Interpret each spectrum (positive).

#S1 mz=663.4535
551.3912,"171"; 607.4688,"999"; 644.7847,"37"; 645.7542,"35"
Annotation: Ion formula C42H64O4P+; adduct and structure open. A better scan would help confirm this. RT = 74.7 min

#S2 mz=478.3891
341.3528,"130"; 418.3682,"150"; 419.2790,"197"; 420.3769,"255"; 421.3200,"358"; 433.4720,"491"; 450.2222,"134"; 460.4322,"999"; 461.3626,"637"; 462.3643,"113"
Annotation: Tentative composition C29H52NO4+. RT = 74.3 min

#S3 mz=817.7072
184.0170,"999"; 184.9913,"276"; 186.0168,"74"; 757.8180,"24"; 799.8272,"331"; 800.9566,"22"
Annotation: Tentative composition C47H96N2O6P+. What was isolated is the M+2 isotope of that ion. RT = 74.6 min

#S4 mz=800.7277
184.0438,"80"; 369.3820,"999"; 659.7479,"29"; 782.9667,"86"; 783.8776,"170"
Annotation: Tentative composition C55H94NO2+. A better scan would help confirm this. Much of the strong signal is not assigned to this ion. RT = 74.5 min

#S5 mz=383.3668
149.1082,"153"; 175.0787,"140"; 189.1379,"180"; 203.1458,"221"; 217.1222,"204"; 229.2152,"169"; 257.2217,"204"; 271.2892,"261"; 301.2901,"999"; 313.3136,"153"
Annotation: Tentative composition C28H47+. Much of the strong signal is not assigned to this ion. RT = 73.9 min

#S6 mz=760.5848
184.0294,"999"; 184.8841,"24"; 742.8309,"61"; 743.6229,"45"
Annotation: Tentative composition C42H83NO8P+. A better scan would help confirm this. RT = 74.3 min

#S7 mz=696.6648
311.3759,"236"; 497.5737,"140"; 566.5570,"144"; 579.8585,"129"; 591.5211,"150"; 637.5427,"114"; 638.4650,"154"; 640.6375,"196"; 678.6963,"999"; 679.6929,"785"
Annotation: Tentative composition C47H86NO2+. A better scan would help confirm this. RT = 74.2 min

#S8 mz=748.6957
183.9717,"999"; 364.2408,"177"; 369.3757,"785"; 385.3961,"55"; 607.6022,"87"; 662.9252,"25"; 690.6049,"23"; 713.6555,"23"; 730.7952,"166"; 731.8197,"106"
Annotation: Tentative composition C51H90NO2+. Much of the strong signal is not assigned to this ion. RT = 74.4 min

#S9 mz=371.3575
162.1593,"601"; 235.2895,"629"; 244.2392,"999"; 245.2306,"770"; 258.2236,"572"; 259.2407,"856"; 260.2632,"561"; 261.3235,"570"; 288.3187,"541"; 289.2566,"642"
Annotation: Not annotated. RT = 74.3 min

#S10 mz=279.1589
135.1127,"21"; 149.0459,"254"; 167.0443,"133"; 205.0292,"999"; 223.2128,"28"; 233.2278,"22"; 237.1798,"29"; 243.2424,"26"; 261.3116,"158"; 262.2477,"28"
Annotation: Ion formula C16H23O4+; adduct and structure open. A better scan would help confirm this. Much of the strong signal is not assigned to this ion. RT = 74.6 min

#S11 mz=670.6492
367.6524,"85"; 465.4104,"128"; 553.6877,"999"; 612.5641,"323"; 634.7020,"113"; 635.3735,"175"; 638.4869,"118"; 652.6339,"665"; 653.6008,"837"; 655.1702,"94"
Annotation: Ion formula C45H84NO2+; adduct and structure open. A better scan would help confirm this. Much of the strong signal is not assigned to this ion. RT = 74.3 min

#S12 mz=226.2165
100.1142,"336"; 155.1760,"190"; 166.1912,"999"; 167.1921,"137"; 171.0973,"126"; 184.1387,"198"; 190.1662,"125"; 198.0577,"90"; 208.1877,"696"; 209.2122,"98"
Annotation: Tentative composition C14H28NO+. Another ion of the same compound would help confirm this. Much of the strong signal is not assigned to this ion. RT = 74.5 min

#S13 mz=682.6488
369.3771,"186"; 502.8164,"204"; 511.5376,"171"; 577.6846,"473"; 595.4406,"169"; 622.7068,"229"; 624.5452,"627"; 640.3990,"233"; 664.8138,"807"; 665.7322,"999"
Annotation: Reads as inorganic or metal-containing ion. RT = 74.0 min

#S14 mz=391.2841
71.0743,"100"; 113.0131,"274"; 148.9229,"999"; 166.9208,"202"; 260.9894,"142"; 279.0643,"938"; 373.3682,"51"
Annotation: Tentative composition C24H39O4+. A better scan would help confirm this. Much of the strong signal is not assigned to this ion. RT = 73.9 min

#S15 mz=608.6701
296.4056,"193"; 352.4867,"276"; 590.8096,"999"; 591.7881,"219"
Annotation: Tentative composition C41H86NO+. A better scan would help confirm this. RT = 74.5 min

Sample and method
Source: Homo sapiens
Instrument: LTQ Orbitrap Velos
Run details: material: primary lung fibroblasts; method: lipidomics LC-MS/MS, positive mode, HSS T3, LTQ Orbitrap Velos; time: 24 h; treatment: icMERS-CoV infection
Project: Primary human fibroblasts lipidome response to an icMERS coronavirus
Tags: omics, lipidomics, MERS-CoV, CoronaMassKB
